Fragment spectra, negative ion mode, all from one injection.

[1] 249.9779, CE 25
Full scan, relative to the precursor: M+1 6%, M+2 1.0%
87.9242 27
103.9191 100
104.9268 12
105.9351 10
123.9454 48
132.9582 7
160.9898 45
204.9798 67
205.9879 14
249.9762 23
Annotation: Likely inorganic or metal-containing ion. Estimated probability 0.80. tR 3 s.

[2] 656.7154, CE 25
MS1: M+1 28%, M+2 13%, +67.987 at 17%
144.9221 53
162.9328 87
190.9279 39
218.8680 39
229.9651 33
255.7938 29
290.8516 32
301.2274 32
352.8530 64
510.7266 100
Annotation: Likely inorganic or metal-containing ion. Estimated probability 0.65. tR 3 s.

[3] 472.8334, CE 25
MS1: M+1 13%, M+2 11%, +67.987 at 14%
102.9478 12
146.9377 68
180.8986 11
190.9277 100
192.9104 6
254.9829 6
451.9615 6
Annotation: Likely inorganic or metal-containing ion. This scan alone may not settle the call. Estimated probability 0.78. tR 4 s.

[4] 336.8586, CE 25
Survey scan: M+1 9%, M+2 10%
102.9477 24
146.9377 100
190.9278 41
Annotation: Likely inorganic or metal-containing ion. Estimated probability 0.80. tR 3 s.

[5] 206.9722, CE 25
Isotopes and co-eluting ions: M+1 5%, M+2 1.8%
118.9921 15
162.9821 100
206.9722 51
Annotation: Likely inorganic or metal-containing ion. This scan alone may not settle the call. Estimated probability 0.78. tR 3 s.

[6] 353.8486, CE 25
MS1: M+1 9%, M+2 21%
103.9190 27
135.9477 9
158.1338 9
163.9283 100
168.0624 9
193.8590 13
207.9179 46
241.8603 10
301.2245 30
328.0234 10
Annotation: Likely inorganic or metal-containing ion. Estimated probability 0.80. tR 3 s.

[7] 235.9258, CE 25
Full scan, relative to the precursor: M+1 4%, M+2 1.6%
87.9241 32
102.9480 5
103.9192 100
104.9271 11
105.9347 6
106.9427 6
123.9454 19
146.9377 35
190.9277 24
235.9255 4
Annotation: Likely inorganic or metal-containing ion. Estimated probability 0.80. tR 3 s.

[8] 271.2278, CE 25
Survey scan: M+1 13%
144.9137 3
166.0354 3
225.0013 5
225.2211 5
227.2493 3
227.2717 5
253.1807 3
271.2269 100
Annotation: Best ion formula, uncertain: C16H31O3-. tR 4 s.

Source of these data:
Source: Mus musculus
Instrument: Thermo Q Exactive Plus Orbitrap
Sample metadata: method: negative mode, reversed phase C18; treatment: 24 h fasting, no NAC; material: liver; genotype: wild type; chromatography: Reversed phase; ACQUITY UPLC CSH C18 (100 x 2.1mm,1.7um)
Study: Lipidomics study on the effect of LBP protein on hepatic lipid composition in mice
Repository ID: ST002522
